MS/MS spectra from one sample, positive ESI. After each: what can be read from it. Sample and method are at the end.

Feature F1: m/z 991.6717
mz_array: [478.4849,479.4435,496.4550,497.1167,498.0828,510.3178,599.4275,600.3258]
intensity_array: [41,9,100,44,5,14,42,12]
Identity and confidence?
Tentative composition C48H101N2O14P2+. A better scan would help confirm this. Retention 7.5 min.

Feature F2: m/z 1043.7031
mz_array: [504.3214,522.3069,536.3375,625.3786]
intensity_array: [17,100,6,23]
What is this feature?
The ion is C52H105N2O14P2+. A better scan would help confirm this. Some main peaks are unassigned, so the spectrum may be mixed. Retention 7.8 min.

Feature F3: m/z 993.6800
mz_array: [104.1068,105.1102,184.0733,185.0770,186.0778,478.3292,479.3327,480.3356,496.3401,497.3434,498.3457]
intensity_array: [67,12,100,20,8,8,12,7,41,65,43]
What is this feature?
Tentative composition C48H101N2O14P2+. The selected precursor is its M+2 isotope peak. (p = 0.59). Retention 7.7 min.

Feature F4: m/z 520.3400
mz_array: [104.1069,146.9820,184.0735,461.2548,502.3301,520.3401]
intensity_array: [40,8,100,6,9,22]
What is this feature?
Ion C26H51NO7P+, likely [M+H]+ of C26H50NO7P; structure open. Likely class: Glycerophospholipids. (p = 0.96). Retention 7.3 min.
Peak formulas, by exact mass: 104.1069: C5H14NO+ | 184.0735: C5H15NO4P+ | 502.3301: C26H49NO6P+ (H2O lost) | 520.3401: C26H51NO7P+ precursor

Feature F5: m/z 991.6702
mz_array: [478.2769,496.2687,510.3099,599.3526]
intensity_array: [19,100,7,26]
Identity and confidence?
The ion is C48H101N2O14P2+. A better scan would help confirm this. (p = 0.97). Retention 7.6 min.
Peak formulas, by exact mass: 510.3099: C24H50NO6P2+

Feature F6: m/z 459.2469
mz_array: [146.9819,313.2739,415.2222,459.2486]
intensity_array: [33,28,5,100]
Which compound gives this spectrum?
[M+Na]+ of C21H41O7P; a weak lead is C=COP(=O)(O)OCC(O)COC(=O)CCCCCCCCCCCCCCC or something close to it. Likely class: Glycerophospholipids. (p = 0.51). Retention 7.5 min.
Candidates for C21H41O7P [M+Na]+, with the chance of each: C=COP(=O)(O)OCC(O)COC(=O)CCCCCCCCCCCCCCC (25%) | CCCCCCCCCCCCCCCC(=O)OCC(O)COP1(=O)OCCO1 (in silico) (10%) | something else (65%)
Peak formulas, by exact mass: 146.9819: C2H5NaO4P+ | 313.2739: C19H37O3+ | 415.2222: C19H37NaO6P+ (C2H4O lost) | 459.2486: C21H41NaO7P+ precursor

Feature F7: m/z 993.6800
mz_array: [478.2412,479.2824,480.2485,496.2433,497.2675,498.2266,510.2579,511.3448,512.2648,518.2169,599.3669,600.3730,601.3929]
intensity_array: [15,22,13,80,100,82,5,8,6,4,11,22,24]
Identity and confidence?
Tentative composition C48H101N2O14P2+. The selected precursor is its M+2 isotope peak. (p = 0.64). Retention 7.7 min.

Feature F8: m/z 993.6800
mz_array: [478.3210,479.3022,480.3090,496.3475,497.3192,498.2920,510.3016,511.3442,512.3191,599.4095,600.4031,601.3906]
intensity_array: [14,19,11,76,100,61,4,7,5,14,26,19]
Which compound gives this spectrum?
Tentative composition C48H101N2O14P2+. The selected precursor is its M+2 isotope peak. (p = 0.64). Retention 7.5 min.

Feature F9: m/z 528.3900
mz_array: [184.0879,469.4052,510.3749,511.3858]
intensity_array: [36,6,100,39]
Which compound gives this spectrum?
Tentative composition C29H54NO7+. A better scan would help confirm this. Retention 7.7 min.

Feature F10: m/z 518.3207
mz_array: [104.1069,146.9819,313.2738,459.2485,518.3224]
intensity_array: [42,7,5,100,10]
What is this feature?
Likely the lipid LPC 16:0 (C24H50NO7P, [M+Na]+). (p = 0.73). Retention 7.6 min.
Peak formulas, by exact mass: 104.1069: C5H14NO+ | 146.9819: C2H5NaO4P+ | 313.2738: C19H37O3+ | 459.2485: C21H41NaO7P+ (C3H9N lost) | 518.3224: C24H50NNaO7P+ precursor

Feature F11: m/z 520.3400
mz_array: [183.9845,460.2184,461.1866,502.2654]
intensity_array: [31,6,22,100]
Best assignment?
The ion is C26H51NO7P+. A better scan would help confirm this. Some main peaks are unassigned, so the spectrum may be mixed. Retention 7.3 min.

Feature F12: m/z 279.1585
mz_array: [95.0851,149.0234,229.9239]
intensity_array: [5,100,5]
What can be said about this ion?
[M+H]+ of C16H22O4; a weak lead is Dibutyl phthalate, CCCCOC(=O)c1ccccc1C(=O)OCCCC or something close to it. Likely class: Benzene and substituted derivatives. (p = 0.52). Retention 7.6 min.
Candidates for C16H22O4 [M+H]+, with the chance of each: Dibutyl phthalate, CCCCOC(=O)c1ccccc1C(=O)OCCCC (52%) | Diisobutyl phthalate, CC(C)COC(=O)c1ccccc1C(=O)OCC(C)C (7%) | MEHP, CCCCC(CC)COC(=O)c1ccccc1C(=O)O (5%) | something else (36%)
Peak formulas, by exact mass: 95.0851: C7H11+ | 149.0234: C8H5O3+

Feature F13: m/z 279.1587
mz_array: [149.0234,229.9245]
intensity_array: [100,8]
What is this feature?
[M+H]+ of C16H22O4; a weak lead is Dibutyl phthalate, CCCCOC(=O)c1ccccc1C(=O)OCCCC or something close to it. Likely class: Benzene and substituted derivatives. (p = 0.51). Retention 7.8 min.
Candidates for C16H22O4 [M+H]+, with the chance of each: Dibutyl phthalate, CCCCOC(=O)c1ccccc1C(=O)OCCCC (51%) | Diisobutyl phthalate, CC(C)COC(=O)c1ccccc1C(=O)OCC(C)C (7%) | MEHP, CCCCC(CC)COC(=O)c1ccccc1C(=O)O (5%) | something else (37%)
Peak formulas, by exact mass: 149.0234: C8H5O3+

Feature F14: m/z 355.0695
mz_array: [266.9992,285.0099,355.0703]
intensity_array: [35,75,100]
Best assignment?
Reads as siloxane background ion. (p = 0.95). Retention 7.4 min.

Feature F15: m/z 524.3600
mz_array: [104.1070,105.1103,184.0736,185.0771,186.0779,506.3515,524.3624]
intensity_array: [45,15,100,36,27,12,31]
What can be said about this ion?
Tentative composition C26H53NO7P+. The selected precursor is its M+2 isotope peak. (p = 0.73). Retention 7.7 min.

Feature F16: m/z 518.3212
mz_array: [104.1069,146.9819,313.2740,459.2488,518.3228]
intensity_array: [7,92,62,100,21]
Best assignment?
Tentatively the lipid LPC 16:0 (C24H50NO7P, [M+Na]+). (p = 0.64). Retention 7.3 min.
Peak formulas, by exact mass: 104.1069: C5H14NO+ | 146.9819: C2H5NaO4P+ | 313.2740: C19H37O3+ | 459.2488: C21H41NaO7P+ (C3H9N lost) | 518.3228: C24H50NNaO7P+ precursor

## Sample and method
Instrument: LTQ Velos ETD
Preparation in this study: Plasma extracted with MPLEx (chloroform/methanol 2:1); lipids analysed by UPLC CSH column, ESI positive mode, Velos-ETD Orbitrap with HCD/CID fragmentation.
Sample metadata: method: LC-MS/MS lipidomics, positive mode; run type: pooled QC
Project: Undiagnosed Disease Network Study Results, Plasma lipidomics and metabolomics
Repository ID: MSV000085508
